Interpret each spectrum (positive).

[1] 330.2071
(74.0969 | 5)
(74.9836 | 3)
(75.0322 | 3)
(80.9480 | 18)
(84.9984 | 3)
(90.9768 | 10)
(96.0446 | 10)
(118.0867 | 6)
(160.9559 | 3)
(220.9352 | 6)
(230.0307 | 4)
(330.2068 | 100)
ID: By mass alone: 118.0867 C5H12NO2+, 96.0446 C5H6NO+, 74.0969 C4H12N+. No confident formula. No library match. Retention time: 3.7 min.

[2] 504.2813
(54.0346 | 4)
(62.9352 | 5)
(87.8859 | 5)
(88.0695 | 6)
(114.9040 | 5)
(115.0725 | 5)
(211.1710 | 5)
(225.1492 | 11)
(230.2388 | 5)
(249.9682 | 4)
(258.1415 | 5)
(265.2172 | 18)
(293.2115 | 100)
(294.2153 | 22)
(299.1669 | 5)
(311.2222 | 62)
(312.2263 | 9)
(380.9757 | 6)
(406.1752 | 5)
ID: Best ion formula, uncertain: C24H42NO10+. Confidence 0.84. Retention time: 4.2 min.
Annotated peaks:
- m/z 225.1492 C13H21O3+
- m/z 265.2172 C17H29O2+
- m/z 293.2115 C18H29O3+
- m/z 311.2222 C18H31O4+

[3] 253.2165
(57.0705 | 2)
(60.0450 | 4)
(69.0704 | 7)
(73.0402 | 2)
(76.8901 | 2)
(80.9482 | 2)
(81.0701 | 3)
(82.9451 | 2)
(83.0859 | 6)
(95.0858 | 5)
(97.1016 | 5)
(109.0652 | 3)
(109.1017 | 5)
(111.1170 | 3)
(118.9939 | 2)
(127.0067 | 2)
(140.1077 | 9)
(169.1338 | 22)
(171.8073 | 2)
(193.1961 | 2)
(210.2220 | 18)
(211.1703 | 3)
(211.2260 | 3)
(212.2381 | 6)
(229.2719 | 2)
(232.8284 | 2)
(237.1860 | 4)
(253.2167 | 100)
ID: Best ion formula, uncertain: C16H29O2+. The call may need more than this one scan. Retention time: 5.2 min.

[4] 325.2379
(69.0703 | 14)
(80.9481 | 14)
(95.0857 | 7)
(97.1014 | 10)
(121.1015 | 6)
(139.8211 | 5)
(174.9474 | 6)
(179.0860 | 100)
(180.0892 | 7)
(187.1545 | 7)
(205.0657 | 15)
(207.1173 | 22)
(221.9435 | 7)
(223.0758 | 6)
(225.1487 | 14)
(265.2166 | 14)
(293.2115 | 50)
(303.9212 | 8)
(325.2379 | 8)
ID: Best ion formula, uncertain: C19H33O4+. The call may need more than this one scan. Some main peaks are unassigned, so the spectrum may be mixed. Retention time: 5.4 min.

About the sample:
Source: Homo sapiens
MS platform: Q Exactive
Run details: material: serum
Project: U19 T1000 Serum Untargeted Metabolomics
